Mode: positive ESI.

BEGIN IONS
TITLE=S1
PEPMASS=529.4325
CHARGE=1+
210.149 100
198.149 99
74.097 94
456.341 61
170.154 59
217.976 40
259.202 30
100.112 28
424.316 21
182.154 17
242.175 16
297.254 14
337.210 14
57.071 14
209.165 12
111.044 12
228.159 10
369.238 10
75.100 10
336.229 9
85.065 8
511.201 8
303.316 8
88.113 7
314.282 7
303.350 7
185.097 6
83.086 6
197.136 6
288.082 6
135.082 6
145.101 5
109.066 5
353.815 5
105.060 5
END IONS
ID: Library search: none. Ranked ion formulas (unconfirmed): C28H57N4O5+ (59% of fragment height). Small ions: 111.044 C6H7O2+, 100.112 C6H14N+, 85.065 C5H9O+, 83.086 C6H11+, 74.097 C4H12N+. Observed at 6.7 min.

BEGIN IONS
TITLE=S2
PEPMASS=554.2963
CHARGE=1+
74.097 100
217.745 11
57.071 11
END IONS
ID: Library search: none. Ranked ion formulas (unconfirmed): C28H44NO10+ (51% of fragment height). Small ions: 74.097 C4H12N+. Observed at 6.7 min.

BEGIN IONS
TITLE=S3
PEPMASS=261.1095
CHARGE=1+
261.110 100 C13H18NaO4+ precursor
218.953 21
201.127 16
159.117 16 C12H15+
145.101 14 C11H13+
159.080 13 C11H11O+
173.132 13
243.100 11 C13H16NaO3+ (H2O lost)
201.090 11
173.096 10 C12H13O+ (CH5NaO3 lost)
215.106 9
131.086 9 C10H11+
187.112 9 C13H15O+ (H3NaO3 lost)
215.143 9
93.070 9 C7H9+
157.101 8 C12H13+
105.070 7 C8H9+
133.101 7 C10H13+
187.076 7 C12H11O2+ (CH7NaO2 lost)
243.138 6
119.086 6 C9H11+
69.034 6 C4H5O+
187.147 6
203.106 5 C13H15O2+ (H3NaO2 lost)
219.138 5
205.049 5
161.096 5 C11H13O+
135.080 5 C9H11O+
95.086 5 C7H11+
121.101 4 C9H13+
169.099 4
69.070 4 C5H9+
109.065 4 C7H9O+
155.085 4
106.001 4
59.929 3
END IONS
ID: Ion C13H18NaO4+, likely [M+Na]+ of C13H18O4; structure open. (p = 0.85). Observed at 6.7 min.

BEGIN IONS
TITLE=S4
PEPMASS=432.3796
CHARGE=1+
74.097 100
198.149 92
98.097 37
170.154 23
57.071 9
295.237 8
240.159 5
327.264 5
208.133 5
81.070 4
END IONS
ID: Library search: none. Formula: undetermined. Small ions: 170.154 C10H20NO+, 98.097 C6H12N+, 74.097 C4H12N+. Observed at 6.7 min.

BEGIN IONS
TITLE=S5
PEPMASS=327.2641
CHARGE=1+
198.149 100 C11H20NO2+
98.097 89 C6H12N+
170.154 86 C10H20NO+
88.113 12 C5H14N+
81.071 11 C6H9+
71.086 9 C5H11+
212.164 8
110.060 8 C6H8NO+
208.132 7
240.158 7
85.065 7 C5H9O+
128.070 6 C6H10NO2+
111.044 5 C6H7O2+
180.138 5 C11H18NO+
198.170 4
END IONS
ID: Ion C18H35N2O3+, likely [M+H]+ of C18H34N2O3; structure open. (p = 0.87). Observed at 6.7 min.

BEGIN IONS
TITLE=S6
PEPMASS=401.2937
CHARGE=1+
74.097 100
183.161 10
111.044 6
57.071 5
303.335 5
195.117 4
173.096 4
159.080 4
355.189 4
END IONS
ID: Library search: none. Formula: undetermined. Small ions: 111.044 C6H7O2+, 74.097 C4H12N+. Observed at 6.8 min.

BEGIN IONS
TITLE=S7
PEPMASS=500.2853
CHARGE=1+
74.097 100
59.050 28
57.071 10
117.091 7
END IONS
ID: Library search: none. Ranked ion formulas (unconfirmed): C25H42NO9+ (48% of fragment height). Small ions: 117.091 C6H13O2+, 74.097 C4H12N+. Observed at 6.8 min.

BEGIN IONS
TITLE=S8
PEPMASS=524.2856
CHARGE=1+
74.097 100 C4H12N+
57.071 10 C4H9+
END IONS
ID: Ion formula probably C27H42NO9+. A better scan would help confirm this. (p = 0.83). Observed at 6.9 min.

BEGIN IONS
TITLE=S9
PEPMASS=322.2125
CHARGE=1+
177.139 100 C11H17N2+
262.191 94 C15H24N3O+ (C2H4O2 lost)
109.089 42
222.160 26 C12H20N3O+
74.097 23 C4H12N+
195.149 12
150.127 10 C10H16N+
322.210 10 C17H28N3O3+ precursor
290.185 8
137.119 6
194.142 4
END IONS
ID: Ion formula probably C17H28N3O3+. (p = 0.71). Observed at 6.9 min.

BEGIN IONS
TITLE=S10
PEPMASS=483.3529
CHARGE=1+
59.050 100 C3H7O+
74.097 28
117.091 17 C6H13O2+
57.034 7 C3H5O+
75.100 4
END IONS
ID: Likely PPG (8), CC(O)COC(C)COC(C)COC(C)COC(C)COC(C)COC(C)COC(C)CO or a close isomer (C24H50O9, [M+H]+). Class: Organooxygen compounds. (p = 0.78). Observed at 6.9 min.
Candidates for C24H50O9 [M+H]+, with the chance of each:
- 0.43 PPG (8), CC(O)COC(C)COC(C)COC(C)COC(C)COC(C)COC(C)COC(C)CO
- 0.06 CC(O)COC(C)COC(C)COC(C)COCC(C)OCC(C)OCC(C)OCC(C)O
- 0.51 something else

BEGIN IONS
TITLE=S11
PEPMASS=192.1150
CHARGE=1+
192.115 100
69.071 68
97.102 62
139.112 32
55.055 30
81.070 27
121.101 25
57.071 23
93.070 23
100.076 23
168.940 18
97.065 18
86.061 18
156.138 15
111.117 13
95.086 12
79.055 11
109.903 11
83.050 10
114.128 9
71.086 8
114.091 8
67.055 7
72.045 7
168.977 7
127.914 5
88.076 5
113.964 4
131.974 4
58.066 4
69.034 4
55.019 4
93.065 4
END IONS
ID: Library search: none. Formula: undetermined. Neutral losses: HCl to 156.138. Small ions: 156.138 C9H18NO+, 139.112 C9H15O+, 121.101 C9H13+, 114.128 C7H16N+, 114.091 C6H12NO+, 111.117 C8H15+, 100.076 C5H10NO+, 97.102 C7H13+, 97.065 C6H9O+, 95.086 C7H11+, 93.070 C7H9+, 88.076 C4H10NO+, 86.061 C4H8NO+, 83.050 C5H7O+, 81.070 C6H9+, 79.055 C6H7+, 72.045 C3H6NO+, 71.086 C5H11+, 69.071 C5H9+, 69.034 C4H5O+, 67.055 C5H7+. Observed at 6.9 min.

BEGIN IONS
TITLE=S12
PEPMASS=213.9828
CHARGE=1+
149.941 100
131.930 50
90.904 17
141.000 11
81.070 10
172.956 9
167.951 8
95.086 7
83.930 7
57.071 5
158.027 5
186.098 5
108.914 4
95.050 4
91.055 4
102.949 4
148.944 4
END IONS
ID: Reads as inorganic or metal-containing ion. A better scan would help confirm this. (p = 0.78). Observed at 6.9 min.

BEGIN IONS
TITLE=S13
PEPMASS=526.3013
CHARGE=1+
74.097 100 C4H12N+
57.071 11 C4H9+
END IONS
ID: Ion formula probably C27H44NO9+. This ion alone may not settle the call. (p = 0.78). Observed at 7.0 min.

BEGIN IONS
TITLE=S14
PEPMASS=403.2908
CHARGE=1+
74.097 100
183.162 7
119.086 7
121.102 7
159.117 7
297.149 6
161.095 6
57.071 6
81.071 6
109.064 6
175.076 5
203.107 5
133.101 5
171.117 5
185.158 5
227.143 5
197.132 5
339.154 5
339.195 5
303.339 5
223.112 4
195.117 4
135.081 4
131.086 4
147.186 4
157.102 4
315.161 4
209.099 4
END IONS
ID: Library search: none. Formula: undetermined. Small ions: 159.117 C12H15+, 121.102 C9H13+, 119.086 C9H11+, 74.097 C4H12N+. Observed at 7.0 min.

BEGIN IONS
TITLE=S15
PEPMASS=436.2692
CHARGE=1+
74.097 100 C4H12N+
57.071 11 C4H9+
END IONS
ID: Ion formula probably C24H38NO6+. This ion alone may not settle the call. (p = 0.68). Observed at 7.0 min.

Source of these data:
Source given for the study: environmental samples
Instrument: Q Exactive
Setting: shipboard incubation experiment
Material: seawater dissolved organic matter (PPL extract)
Method: LC-MS/MS positive mode, Q Exactive
Project: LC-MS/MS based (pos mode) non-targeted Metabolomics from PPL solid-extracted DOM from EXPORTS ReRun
